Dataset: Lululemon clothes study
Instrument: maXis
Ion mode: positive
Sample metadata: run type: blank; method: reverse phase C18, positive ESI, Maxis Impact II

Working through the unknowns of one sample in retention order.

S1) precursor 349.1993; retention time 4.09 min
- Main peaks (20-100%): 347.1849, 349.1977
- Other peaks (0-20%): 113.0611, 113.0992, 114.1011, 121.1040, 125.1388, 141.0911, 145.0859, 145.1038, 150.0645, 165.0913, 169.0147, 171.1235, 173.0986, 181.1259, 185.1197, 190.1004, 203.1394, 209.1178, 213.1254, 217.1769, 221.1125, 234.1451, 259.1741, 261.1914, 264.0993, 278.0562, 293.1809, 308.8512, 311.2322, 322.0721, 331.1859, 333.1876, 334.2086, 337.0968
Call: Ion formula probably C20H29O5+. A better scan would help confirm this.

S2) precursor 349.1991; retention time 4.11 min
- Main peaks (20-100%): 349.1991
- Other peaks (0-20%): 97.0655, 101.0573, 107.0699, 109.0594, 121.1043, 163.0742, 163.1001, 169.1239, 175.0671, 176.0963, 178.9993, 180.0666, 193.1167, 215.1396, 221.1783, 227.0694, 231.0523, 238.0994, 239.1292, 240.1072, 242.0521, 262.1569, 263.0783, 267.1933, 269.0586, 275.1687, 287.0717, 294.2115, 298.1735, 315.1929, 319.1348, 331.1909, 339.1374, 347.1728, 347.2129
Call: Ion formula probably C20H29O5+. A better scan would help confirm this. Some main peaks are unassigned, so the spectrum may be mixed.

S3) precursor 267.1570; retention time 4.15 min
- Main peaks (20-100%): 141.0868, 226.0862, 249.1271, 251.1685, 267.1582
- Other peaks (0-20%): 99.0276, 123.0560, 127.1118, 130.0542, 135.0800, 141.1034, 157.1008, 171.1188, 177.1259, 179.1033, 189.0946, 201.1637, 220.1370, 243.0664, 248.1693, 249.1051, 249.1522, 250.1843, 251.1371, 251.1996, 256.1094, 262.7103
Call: Ion formula probably C15H23O4+. A better scan would help confirm this. Some main peaks are unassigned, so the spectrum may be mixed.

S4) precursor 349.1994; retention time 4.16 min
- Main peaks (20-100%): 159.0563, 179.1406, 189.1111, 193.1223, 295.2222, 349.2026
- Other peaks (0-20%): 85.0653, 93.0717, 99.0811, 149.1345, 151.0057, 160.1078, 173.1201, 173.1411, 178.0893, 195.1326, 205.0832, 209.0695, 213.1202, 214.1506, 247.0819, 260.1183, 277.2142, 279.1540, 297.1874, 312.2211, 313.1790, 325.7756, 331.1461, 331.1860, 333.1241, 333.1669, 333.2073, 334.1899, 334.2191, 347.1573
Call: Ion formula probably C20H29O5+. A better scan would help confirm this.

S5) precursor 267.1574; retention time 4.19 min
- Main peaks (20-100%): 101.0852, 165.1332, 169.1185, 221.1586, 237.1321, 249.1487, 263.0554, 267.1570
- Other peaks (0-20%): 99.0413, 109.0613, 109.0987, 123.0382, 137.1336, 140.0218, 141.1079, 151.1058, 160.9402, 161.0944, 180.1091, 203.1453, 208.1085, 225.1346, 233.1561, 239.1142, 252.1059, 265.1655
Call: Ion formula probably C15H23O4+. A better scan would help confirm this. Some main peaks are unassigned, so the spectrum may be mixed.

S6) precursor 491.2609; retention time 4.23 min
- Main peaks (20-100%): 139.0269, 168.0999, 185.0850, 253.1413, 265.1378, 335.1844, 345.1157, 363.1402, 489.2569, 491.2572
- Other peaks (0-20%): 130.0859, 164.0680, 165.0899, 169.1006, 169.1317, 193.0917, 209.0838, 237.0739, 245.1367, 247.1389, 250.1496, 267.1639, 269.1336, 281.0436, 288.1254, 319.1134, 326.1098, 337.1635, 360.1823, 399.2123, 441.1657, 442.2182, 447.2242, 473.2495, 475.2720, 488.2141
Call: Ion formula probably C22H39N2O10+. Another ion of the same compound would help confirm this. (p = 0.58).
Peaks:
130.0859 C6H12NO2+
165.0899 C10H13O2+
169.1006 C13H13+
169.1317 C9H17N2O+
245.1367 C12H21O5+
265.1378 C10H21N2O6+
319.1134 C12H19N2O8+
326.1098 C11H20NO10+
337.1635 C13H25N2O8+
345.1157 C15H21O9+
399.2123 C19H31N2O7+ (C3H8O3 lost)
447.2242 C21H35O10+ (CH4N2 lost)
473.2495 C22H37N2O9+ (H2O lost)
491.2572 precursor

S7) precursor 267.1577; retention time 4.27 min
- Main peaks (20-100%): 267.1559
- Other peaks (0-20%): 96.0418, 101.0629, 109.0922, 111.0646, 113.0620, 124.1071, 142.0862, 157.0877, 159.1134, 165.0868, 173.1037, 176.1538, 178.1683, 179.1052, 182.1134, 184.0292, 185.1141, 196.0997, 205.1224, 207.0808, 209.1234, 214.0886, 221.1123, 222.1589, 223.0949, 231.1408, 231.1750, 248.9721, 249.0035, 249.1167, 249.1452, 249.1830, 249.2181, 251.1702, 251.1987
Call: Ion formula probably C15H23O4+. A better scan would help confirm this.

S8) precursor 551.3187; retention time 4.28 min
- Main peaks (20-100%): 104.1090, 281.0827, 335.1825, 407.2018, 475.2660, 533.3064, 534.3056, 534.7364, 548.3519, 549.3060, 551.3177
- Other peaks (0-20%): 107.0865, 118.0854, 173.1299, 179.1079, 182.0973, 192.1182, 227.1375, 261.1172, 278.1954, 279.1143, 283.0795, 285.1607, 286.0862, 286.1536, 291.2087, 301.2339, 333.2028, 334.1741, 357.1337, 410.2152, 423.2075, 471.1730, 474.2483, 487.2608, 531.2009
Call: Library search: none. Ranked ion formulas (unconfirmed): C25H47N2O11+ 0.14. Precursor loses H2O to 533.3064. Low-mass fragments fit 118.0854 C5H12NO2+, 107.0865 C8H11+, 104.1090 C5H14NO+. Commonly read as 104.1090 (choline), though other structures fit.

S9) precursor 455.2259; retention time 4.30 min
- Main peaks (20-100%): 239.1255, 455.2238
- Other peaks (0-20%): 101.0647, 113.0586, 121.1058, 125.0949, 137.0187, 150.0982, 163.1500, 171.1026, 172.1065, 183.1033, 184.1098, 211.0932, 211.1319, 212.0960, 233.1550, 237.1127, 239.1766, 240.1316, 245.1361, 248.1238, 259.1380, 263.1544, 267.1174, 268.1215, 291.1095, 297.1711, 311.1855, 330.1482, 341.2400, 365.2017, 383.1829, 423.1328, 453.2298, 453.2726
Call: Ion formula probably C21H36NaO9+.
Peaks:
163.1500 C12H19+
171.1026 C9H15O3+
183.1033 C10H15O3+
211.0932 C9H16NaO4+
233.1550 C15H21O2+
267.1174 C12H20NaO5+
291.1095 C12H19O8+
297.1711 C16H25O5+
455.2238 precursor

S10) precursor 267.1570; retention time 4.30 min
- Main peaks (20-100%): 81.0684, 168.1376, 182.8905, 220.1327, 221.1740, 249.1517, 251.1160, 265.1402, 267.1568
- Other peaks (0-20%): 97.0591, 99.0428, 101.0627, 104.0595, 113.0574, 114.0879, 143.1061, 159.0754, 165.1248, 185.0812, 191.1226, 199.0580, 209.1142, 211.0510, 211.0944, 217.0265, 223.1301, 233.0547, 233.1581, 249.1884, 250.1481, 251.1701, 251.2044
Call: Ion formula probably C15H23O4+. A better scan would help confirm this. Some main peaks are unassigned, so the spectrum may be mixed.

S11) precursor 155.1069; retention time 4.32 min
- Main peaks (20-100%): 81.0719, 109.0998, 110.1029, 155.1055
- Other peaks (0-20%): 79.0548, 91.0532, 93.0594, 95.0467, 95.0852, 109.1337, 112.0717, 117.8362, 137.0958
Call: Ion C9H15O2+, likely [M+H]+ of C9H14O2; structure open. A better scan would help confirm this. (p = 0.91).
Peaks:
79.0548 C6H7+ (C3H8O2 lost)
91.0532 C7H7+ (C2H8O2 lost)
95.0852 C7H11+ (C2H4O2 lost)
109.0998 C8H13+ (CH2O2 lost)
137.0958 C9H13O+ (H2O lost)
155.1055 precursor
Chance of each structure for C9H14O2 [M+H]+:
0.34 4-methyl-2-propan-2-yl-2,3-dihydropyran-6-one, CC1=CC(=O)OC(C(C)C)C1
0.14 2-nonen-4-olide, CCCCCC1C=CC(=O)O1
0.03 2-butan-2-yl-2,3-dihydropyran-6-one, CCC(C)C1CC=CC(=O)O1
0.03 2-butyl-3-methyl-2H-furan-5-one, CCCCC1OC(=O)C=C1C
0.03 2-(3-methylcyclohexen-1-yl)acetic acid, CC1C=C(CC(=O)O)CCC1
0.43 other

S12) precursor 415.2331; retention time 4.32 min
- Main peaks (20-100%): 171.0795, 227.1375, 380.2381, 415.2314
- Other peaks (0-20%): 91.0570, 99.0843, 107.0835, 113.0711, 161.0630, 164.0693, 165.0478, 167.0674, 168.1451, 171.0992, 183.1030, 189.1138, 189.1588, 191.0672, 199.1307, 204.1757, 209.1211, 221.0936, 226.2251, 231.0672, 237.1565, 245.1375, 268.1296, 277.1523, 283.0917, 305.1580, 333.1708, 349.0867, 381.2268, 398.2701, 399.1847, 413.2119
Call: Composition C21H35O8+; not identified further. A better scan would help confirm this. Some main peaks are unassigned, so the spectrum may be mixed.

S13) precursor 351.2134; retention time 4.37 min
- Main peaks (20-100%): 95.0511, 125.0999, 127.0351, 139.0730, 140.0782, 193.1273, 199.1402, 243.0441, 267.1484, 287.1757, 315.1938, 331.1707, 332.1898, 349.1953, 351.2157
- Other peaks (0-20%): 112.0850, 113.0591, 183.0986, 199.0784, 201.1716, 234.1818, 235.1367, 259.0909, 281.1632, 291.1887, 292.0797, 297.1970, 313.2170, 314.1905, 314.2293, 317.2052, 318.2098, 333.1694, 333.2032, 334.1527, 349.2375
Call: Ion formula probably C20H31O5+. A better scan would help confirm this. Some main peaks are unassigned, so the spectrum may be mixed.

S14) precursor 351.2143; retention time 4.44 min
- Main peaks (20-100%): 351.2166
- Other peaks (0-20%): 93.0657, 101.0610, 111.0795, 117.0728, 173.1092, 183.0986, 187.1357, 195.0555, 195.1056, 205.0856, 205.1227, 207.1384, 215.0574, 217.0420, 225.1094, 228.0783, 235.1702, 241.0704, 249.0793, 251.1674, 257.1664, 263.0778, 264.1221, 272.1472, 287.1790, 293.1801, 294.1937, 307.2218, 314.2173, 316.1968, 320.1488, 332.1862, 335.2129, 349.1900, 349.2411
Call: Ion formula probably C20H31O5+. A better scan would help confirm this. Some main peaks are unassigned, so the spectrum may be mixed.

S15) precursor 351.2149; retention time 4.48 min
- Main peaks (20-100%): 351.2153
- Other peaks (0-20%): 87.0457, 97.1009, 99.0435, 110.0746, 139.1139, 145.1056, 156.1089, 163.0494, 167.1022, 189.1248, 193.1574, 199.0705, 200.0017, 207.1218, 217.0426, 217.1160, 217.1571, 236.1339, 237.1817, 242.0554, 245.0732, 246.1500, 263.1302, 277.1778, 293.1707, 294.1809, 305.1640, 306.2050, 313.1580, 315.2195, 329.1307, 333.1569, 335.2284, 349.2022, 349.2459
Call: Ion formula probably C20H31O5+. A better scan would help confirm this.

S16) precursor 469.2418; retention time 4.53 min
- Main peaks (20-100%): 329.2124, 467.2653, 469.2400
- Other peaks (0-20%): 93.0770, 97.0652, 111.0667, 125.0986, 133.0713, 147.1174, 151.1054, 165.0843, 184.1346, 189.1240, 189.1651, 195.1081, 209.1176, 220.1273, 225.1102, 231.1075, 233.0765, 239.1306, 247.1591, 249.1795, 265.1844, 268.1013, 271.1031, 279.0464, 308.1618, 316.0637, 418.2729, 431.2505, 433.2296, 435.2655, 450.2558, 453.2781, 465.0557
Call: Ion formula probably C22H38NaO9+. Another ion of the same compound would help confirm this.
